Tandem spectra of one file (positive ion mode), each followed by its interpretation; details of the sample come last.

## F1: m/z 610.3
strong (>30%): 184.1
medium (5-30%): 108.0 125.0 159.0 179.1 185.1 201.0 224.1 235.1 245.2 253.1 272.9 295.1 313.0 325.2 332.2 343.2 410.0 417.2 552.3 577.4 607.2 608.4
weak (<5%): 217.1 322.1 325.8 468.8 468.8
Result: Best ion formula, uncertain: C32H53NO8P+. Observed at 6.5 min.

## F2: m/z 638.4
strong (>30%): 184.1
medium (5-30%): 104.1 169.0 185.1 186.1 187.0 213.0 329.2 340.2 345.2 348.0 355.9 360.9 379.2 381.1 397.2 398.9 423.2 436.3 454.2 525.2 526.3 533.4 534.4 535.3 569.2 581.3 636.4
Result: Tentatively the lipid PC 26:6 (C34H56NO8P, [M+H]+). A better scan would help confirm this. Observed at 6.6 min.

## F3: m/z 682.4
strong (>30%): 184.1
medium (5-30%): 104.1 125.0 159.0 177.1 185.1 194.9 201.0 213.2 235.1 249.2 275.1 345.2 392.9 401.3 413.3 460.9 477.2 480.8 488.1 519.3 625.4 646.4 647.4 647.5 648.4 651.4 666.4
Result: Best ion formula, uncertain: C37H65NO8P+. Observed at 6.9 min.

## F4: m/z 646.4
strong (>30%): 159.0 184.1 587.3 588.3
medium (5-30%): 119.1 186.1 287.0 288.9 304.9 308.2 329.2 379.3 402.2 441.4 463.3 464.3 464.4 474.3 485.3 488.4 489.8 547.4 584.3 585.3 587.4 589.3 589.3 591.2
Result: Best ion formula, uncertain: C34H58NNaO7P+. This ion alone may not settle the call. Observed at 7.2 min.

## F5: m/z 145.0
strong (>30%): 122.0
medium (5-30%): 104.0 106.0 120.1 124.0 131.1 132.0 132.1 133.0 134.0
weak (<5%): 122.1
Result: Likely inorganic or metal-containing ion. Observed at 9.7 min.

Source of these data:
Organism or sample type: Acropora yongei
Acquired on: maXis
This injection: material: coral tissue extract; method: C18 UPLC, positive ESI, maXis Q-TOF; extract: 70% methanol
Study: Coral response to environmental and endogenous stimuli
